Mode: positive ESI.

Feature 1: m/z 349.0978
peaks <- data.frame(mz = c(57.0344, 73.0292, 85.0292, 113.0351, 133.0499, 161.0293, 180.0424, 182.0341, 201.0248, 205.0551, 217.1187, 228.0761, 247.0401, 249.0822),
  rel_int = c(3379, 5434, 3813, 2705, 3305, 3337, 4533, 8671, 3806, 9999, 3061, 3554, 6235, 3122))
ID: Low-mass fragments fit 133.0499 C5H9O4+, 113.0351 C4H5N2O2+, 85.0292 C4H5O2+, 73.0292 C3H5O2+. Retention 3.4 min.

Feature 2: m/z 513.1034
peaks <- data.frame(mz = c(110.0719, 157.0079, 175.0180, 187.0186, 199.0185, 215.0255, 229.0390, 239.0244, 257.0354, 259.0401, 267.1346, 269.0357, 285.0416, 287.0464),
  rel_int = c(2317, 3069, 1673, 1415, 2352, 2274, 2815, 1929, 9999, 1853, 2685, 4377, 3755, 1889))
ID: Low-mass fragments fit 110.0719 C5H8N3+. Commonly read as 110.0719 (histidine immonium), though other structures fit. Retention 3.4 min.

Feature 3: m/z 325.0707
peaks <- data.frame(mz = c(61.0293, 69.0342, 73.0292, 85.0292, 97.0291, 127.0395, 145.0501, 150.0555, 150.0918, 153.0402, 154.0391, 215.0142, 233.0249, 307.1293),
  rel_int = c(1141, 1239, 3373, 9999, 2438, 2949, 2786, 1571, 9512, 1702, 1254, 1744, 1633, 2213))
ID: Low-mass fragments fit 150.0918 C9H12NO+, 145.0501 C6H9O4+, 127.0395 C6H7O3+, 97.0291 C5H5O2+, 85.0292 C4H5O2+, 73.0292 C3H5O2+, 69.0342 C4H5O+. Retention 3.4 min.

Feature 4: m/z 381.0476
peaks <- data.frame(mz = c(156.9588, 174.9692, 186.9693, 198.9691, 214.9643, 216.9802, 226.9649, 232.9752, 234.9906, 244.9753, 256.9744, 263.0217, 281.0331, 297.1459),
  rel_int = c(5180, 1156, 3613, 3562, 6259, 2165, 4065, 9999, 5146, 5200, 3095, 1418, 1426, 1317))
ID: Losses from the precursor: C6H10O4 to 234.9906. Retention 3.4 min.

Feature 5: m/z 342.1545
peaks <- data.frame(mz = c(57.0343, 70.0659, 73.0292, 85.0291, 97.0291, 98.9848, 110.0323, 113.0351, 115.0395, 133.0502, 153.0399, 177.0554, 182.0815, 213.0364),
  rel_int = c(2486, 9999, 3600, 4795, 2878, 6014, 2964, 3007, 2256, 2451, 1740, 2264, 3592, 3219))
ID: Low-mass fragments fit 133.0502 C5H9O4+, 115.0395 C5H7O3+, 113.0351 C4H5N2O2+, 97.0291 C5H5O2+, 85.0291 C4H5O2+, 73.0292 C3H5O2+, 70.0659 C4H8N+. Commonly read as 70.0659 (proline immonium), though other structures fit. Retention 3.4 min.

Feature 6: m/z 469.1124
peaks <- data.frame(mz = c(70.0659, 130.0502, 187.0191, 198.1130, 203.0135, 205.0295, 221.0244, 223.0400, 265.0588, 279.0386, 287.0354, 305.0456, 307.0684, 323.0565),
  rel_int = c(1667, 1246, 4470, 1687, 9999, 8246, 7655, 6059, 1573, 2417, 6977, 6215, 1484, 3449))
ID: Losses from the precursor: C6H10O4 to 323.0565. Low-mass fragments fit 130.0502 C5H8NO3+, 70.0659 C4H8N+. Commonly read as 70.0659 (proline immonium), though other structures fit. Retention 3.4 min.

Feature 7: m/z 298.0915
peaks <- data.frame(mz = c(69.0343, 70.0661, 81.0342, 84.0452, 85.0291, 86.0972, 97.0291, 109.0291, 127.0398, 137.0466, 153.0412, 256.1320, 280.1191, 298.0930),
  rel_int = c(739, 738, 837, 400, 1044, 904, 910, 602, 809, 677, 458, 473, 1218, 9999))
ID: Best ion formula, uncertain: C13H16NO7+. Confidence 0.82. Retention 3.4 min.
Annotated peaks: 69.0343 = C4H5O+; 70.0661 = C4H8N+; 81.0342 = C5H5O+; 84.0452 = C4H6NO+; 85.0291 = C4H5O2+; 86.0972 = C5H12N+; 97.0291 = C5H5O2+; 109.0291 = C6H5O2+; 127.0398 = C6H7O3+; 298.0930 = precursor

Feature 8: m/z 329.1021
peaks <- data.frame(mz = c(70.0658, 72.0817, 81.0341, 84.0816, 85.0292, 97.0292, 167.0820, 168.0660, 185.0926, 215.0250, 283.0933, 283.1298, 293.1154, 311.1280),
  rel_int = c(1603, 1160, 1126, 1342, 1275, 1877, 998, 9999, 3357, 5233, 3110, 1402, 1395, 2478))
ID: Low-mass fragments fit 168.0660 C8H10NO3+, 167.0820 C8H11N2O2+, 97.0292 C5H5O2+, 85.0292 C4H5O2+, 84.0816 C5H10N+, 81.0341 C5H5O+, 70.0658 C4H8N+. Commonly read as 70.0658 (proline immonium), though other structures fit. Retention 3.4 min.

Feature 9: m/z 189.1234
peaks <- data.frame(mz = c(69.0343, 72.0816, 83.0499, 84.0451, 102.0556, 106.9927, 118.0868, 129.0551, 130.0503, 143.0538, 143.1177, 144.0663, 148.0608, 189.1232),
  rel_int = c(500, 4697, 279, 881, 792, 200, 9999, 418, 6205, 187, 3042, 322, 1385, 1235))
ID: Ion C8H17N2O3+, likely [M+H]+ of C8H16N2O3; structure open. Confidence 0.73. Retention 3.4 min.
Annotated peaks: 69.0343 = C4H5O+; 72.0816 = C4H10N+; 84.0451 = C4H6NO+; 102.0556 = C4H8NO2+; 118.0868 = C5H12NO2+; 129.0551 = C6H9O3+; 130.0503 = C5H8NO3+; 143.1177 = C7H15N2O+; 189.1232 = precursor

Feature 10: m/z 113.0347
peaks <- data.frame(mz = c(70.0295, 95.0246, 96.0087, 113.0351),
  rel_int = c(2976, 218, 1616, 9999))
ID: Likely Uracil, O=c1cc[nH]c(=O)[nH]1 or a close isomer (C4H4N2O2, [M+H]+). Confidence 0.80. Retention 3.4 min.
Annotated peaks: 70.0295 = C3H4NO+; 95.0246 = C4H3N2O+; 96.0087 = C4H2NO2+; 113.0351 = precursor
Possible structures for C4H4N2O2 [M+H]+ (probability): Uracil, O=c1cc[nH]c(=O)[nH]1 40%; something else 60%

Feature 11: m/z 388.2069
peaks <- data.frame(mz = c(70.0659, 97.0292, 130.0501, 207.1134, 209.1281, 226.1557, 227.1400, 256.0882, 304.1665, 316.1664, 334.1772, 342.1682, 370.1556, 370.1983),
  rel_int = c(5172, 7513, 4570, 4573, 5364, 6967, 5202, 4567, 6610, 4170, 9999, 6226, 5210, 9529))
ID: Losses from the precursor: H2O to 370.1983, 3 H2O to 334.1772, C6H10O5 to 226.1557. Candidate ion formulas, none certain: C17H30N3O7+, score 0.79. Top candidate: [M+H]+ of C17H29N3O7. Assuming C17H30N3O7+: peaks explained: 370.1983 C17H28N3O6+, 342.1682 C15H24N3O6+, 334.1772 C17H24N3O4+, 316.1664 C17H22N3O3+, 304.1665 C16H22N3O3+, 227.1400 C11H19N2O3+, 226.1557 C11H20N3O2+, 207.1134 C11H15N2O2+, 130.0501 C5H8NO3+, 97.0292 C5H5O2+, 70.0659 C4H8N+. Retention 3.4 min.

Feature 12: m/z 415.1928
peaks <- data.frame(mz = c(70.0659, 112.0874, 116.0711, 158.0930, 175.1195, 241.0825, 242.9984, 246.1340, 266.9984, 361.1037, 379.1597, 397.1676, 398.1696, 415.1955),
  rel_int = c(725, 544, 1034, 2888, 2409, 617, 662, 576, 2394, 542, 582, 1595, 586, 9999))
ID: Best ion formula, uncertain: C16H27N6O7+. The call may need more than this one scan. Confidence 0.52. Retention 3.4 min.
Annotated peaks: 70.0659 = C4H8N+; 112.0874 = C5H10N3+; 116.0711 = C5H10NO2+; 158.0930 = C6H12N3O2+; 175.1195 = C6H15N4O2+; 241.0825 = C10H13N2O5+; 246.1340 = C11H20NO5+; 415.1955 = precursor
Possible structures (probability): NC(N)=NCCCC(NC(=O)C(CCC(=O)O)NC(=O)C1CCC(=O)N1)C(=O)O as [M+H]+ 28%; glutamylglutamylarginine, NC(N)=NCCCC(NC(=O)C(CCC(=O)O)NC(=O)C(N)CCC(=O)O)C(=O)O as [M+H-H2O]+ 5%; something else 67%

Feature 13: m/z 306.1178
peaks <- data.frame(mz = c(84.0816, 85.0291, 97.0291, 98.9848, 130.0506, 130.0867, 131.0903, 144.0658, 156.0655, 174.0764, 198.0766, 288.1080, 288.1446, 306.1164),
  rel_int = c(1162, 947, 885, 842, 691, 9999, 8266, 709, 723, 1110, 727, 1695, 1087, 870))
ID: Ion C12H20NO8+, likely [M+H]+ of C12H19NO8; structure open. Confidence 0.84. Retention 3.4 min.
Annotated peaks: 84.0816 = C5H10N+; 85.0291 = C4H5O2+; 97.0291 = C5H5O2+; 130.0506 = C5H8NO3+; 130.0867 = C6H12NO2+; 144.0658 = C6H10NO3+; 156.0655 = C7H10NO3+; 174.0764 = C7H12NO4+; 198.0766 = C9H12NO4+; 288.1080 = C12H18NO7+; 306.1164 = precursor

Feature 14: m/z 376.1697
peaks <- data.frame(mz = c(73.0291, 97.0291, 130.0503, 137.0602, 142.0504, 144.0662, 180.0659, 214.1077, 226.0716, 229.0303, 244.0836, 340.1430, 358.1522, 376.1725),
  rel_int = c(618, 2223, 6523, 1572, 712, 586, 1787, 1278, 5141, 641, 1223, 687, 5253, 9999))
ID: Low-mass fragments fit 144.0662 C6H10NO3+, 142.0504 C6H8NO3+, 130.0503 C5H8NO3+, 97.0291 C5H5O2+, 73.0291 C3H5O2+. Retention 3.4 min.

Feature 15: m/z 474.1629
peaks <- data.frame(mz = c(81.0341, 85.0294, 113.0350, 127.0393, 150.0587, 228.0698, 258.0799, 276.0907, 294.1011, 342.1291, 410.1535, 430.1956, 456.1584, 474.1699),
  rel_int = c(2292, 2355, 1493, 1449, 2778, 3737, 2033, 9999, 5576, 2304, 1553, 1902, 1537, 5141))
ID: Losses from the precursor: C6H12O6 to 294.1011, C12H20O10 to 150.0587. Low-mass fragments fit 127.0393 C6H7O3+, 113.0350 C4H5N2O2+, 81.0341 C5H5O+. Retention 3.4 min.

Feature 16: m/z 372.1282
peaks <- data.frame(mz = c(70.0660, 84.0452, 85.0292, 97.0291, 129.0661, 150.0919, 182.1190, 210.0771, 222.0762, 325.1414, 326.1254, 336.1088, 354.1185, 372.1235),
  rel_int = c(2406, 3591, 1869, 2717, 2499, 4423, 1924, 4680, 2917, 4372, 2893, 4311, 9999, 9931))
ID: Losses from the precursor: H2O to 354.1185, 2 H2O to 336.1088, CH2O2 to 326.1254, C6H10O5 to 210.0771. Low-mass fragments fit 150.0919 C9H12NO+, 129.0661 C5H9N2O2+, 97.0291 C5H5O2+, 85.0292 C4H5O2+, 84.0452 C4H6NO+. Commonly read as 84.0452 (glutamate or glutamine fragment), though other structures fit. Retention 3.4 min.

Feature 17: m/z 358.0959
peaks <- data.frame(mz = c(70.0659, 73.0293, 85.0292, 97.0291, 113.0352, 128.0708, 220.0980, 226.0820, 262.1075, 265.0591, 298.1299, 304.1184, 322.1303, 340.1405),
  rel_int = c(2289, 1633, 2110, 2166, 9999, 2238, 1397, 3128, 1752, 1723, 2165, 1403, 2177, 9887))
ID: Low-mass fragments fit 128.0708 C6H10NO2+, 113.0352 C4H5N2O2+, 97.0291 C5H5O2+, 85.0292 C4H5O2+, 70.0659 C4H8N+. Commonly read as 70.0659 (proline immonium), though other structures fit. Retention 3.4 min.

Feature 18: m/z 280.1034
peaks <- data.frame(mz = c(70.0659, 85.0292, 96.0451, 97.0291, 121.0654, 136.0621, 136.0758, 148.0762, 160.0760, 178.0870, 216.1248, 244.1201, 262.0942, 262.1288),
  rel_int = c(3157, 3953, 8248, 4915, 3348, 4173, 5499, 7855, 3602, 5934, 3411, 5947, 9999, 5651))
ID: Losses from the precursor: H2O to 262.0942. Candidate ion formulas, none certain: C11H14N5O4+, score 0.55; C11H22NO3S2+, score 0.16. Top candidate: [M+H]+ of C11H13N5O4. Assuming C11H14N5O4+: assigned ions: 262.0942 C11H12N5O3+, 148.0762 C9H10NO+, 136.0758 C8H10NO+, 136.0621 C5H6N5+, 121.0654 C8H9O+, 97.0291 C5H5O2+, 96.0451 C5H6NO+, 85.0292 C4H5O2+, 70.0659 C4H8N+. Retention 3.4 min.

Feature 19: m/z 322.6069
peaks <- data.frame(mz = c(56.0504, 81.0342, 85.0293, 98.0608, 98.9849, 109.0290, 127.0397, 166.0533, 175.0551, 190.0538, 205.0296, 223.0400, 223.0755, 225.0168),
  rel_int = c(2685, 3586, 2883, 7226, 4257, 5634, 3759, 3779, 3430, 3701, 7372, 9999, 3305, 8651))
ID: Low-mass fragments fit 109.0290 C6H5O2+, 98.0608 C5H8NO+, 85.0293 C4H5O2+, 81.0342 C5H5O+. Retention 3.4 min.

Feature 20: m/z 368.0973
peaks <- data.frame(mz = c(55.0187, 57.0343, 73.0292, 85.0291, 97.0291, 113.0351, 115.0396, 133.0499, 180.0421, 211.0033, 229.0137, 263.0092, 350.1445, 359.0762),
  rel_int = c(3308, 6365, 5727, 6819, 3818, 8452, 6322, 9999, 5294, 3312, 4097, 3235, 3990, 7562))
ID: Best ion formula, uncertain: C16H18NO9+. Confidence 0.56. Retention 3.4 min.
Annotated peaks: 55.0187 = C3H3O+; 57.0343 = C3H5O+; 73.0292 = C3H5O2+; 85.0291 = C4H5O2+; 97.0291 = C5H5O2+; 115.0396 = C5H7O3+; 133.0499 = C5H9O4+; 180.0421 = C9H8O4+•

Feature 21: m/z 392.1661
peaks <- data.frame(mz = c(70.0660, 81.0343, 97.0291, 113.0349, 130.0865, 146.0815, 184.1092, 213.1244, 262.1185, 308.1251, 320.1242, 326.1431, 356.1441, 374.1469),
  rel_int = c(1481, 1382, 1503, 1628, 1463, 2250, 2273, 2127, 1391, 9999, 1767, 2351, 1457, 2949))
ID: Best ion formula, uncertain: C15H26N3O9+. Another ion of the same compound would help confirm this. Confidence 0.56. Retention 3.4 min.
Annotated peaks: 70.0660 = C4H8N+; 81.0343 = C5H5O+; 97.0291 = C5H5O2+; 113.0349 = C4H5N2O2+; 130.0865 = C6H12NO2+; 146.0815 = C6H12NO3+; 184.1092 = C8H14N3O2+; 213.1244 = C10H17N2O3+; 308.1251 = C14H18N3O5+

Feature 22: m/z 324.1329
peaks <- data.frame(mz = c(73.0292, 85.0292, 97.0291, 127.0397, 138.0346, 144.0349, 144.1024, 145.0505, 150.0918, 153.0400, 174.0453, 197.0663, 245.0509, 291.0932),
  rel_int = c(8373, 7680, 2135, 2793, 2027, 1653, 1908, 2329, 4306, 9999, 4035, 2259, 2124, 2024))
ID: Low-mass fragments fit 150.0918 C9H12NO+, 145.0505 C6H9O4+, 144.1024 C7H14NO2+, 127.0397 C6H7O3+, 97.0291 C5H5O2+, 85.0292 C4H5O2+, 73.0292 C3H5O2+. Retention 3.4 min.

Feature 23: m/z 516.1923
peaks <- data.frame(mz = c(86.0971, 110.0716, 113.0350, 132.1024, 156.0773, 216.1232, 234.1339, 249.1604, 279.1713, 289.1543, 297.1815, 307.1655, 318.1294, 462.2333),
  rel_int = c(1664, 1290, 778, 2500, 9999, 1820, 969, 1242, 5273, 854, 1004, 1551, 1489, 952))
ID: Low-mass fragments fit 156.0773 C6H10N3O2+, 132.1024 C6H14NO2+, 113.0350 C4H5N2O2+, 110.0716 C5H8N3+, 86.0971 C5H12N+. Commonly read as 86.0971 (leucine or isoleucine immonium), though other structures fit. Retention 3.4 min.

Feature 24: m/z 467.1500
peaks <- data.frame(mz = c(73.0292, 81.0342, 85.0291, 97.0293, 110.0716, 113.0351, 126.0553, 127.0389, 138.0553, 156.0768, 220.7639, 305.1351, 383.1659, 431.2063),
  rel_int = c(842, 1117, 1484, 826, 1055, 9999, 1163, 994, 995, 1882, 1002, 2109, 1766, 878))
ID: Low-mass fragments fit 138.0553 C7H8NO2+, 126.0553 C6H8NO2+, 113.0351 C4H5N2O2+, 110.0716 C5H8N3+, 97.0293 C5H5O2+, 85.0291 C4H5O2+, 81.0342 C5H5O+, 73.0292 C3H5O2+. Retention 3.4 min.

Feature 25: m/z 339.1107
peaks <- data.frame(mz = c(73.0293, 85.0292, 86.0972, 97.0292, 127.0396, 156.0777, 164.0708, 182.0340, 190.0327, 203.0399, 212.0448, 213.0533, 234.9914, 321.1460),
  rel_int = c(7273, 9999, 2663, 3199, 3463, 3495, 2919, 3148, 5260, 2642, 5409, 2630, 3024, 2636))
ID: Low-mass fragments fit 156.0777 C6H10N3O2+, 127.0396 C6H7O3+, 97.0292 C5H5O2+, 86.0972 C5H12N+, 85.0292 C4H5O2+. Commonly read as 86.0972 (leucine or isoleucine immonium), though other structures fit. Retention 3.4 min.

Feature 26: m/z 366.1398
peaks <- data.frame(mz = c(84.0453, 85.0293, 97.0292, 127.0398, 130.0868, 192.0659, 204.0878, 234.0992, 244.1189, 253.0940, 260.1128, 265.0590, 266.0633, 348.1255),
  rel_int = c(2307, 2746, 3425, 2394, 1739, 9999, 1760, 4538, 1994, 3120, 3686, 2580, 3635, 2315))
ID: Best ion formula, uncertain: C14H24NO10+. Confidence 0.68. Retention 3.4 min.
Annotated peaks: 84.0453 = C4H6NO+; 85.0293 = C4H5O2+; 97.0292 = C5H5O2+; 127.0398 = C6H7O3+; 130.0868 = C6H12NO2+; 192.0659 = C10H10NO3+; 204.0878 = C8H14NO5+; 234.0992 = C9H16NO6+; 244.1189 = C11H18NO5+; 265.0590 = C12H11NO6+•

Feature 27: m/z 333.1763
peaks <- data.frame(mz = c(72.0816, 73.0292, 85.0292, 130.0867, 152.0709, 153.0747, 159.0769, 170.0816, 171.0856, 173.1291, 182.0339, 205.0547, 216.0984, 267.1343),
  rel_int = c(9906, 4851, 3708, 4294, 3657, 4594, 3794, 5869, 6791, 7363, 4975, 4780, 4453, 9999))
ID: Low-mass fragments fit 173.1291 C8H17N2O2+, 170.0816 C8H12NO3+, 159.0769 C6H11N2O3+, 152.0709 C8H10NO2+, 130.0867 C6H12NO2+, 85.0292 C4H5O2+, 73.0292 C3H5O2+, 72.0816 C4H10N+. Candidate ion formulas, none certain: C13H25N4O6+, score 0.23. Retention 3.4 min.

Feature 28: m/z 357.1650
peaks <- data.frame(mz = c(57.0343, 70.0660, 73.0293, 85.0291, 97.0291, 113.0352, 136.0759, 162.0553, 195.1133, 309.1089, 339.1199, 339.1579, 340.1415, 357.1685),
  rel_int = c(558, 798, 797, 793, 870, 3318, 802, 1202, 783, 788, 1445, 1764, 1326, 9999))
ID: Best ion formula, uncertain: C16H25N2O7+. Confidence 0.72. Retention 3.4 min.
Annotated peaks: 57.0343 = C3H5O+; 70.0660 = C4H8N+; 73.0293 = C3H5O2+; 85.0291 = C4H5O2+; 97.0291 = C5H5O2+; 113.0352 = C4H5N2O2+; 136.0759 = C8H10NO+; 162.0553 = C9H8NO2+; 195.1133 = C10H15N2O2+; 309.1089 = C14H17N2O6+; 340.1415 = C16H22NO7+; 357.1685 = precursor

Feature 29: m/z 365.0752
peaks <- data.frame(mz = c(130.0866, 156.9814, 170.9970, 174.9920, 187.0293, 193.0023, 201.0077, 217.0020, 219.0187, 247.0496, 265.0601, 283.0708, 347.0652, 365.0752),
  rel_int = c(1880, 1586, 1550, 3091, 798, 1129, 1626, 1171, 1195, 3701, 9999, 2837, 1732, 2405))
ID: Losses from the precursor: C6H10O4 to 219.0187. Low-mass fragments fit 130.0866 C6H12NO2+. Retention 3.4 min.

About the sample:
Source given for the study: cereal vinegar sediment (food)
MS platform: Q Exactive HF-X
Preparation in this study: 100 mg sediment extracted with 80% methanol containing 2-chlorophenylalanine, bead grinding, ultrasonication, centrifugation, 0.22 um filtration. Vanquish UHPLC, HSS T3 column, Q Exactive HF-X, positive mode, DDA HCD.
Material: cereal vinegar sediment
Method: positive mode, HSS T3, Q Exactive HF-X
Extract: 80% methanol
Title: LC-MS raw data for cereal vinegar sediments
Tags: cereal vinegar sediment, LC-MS
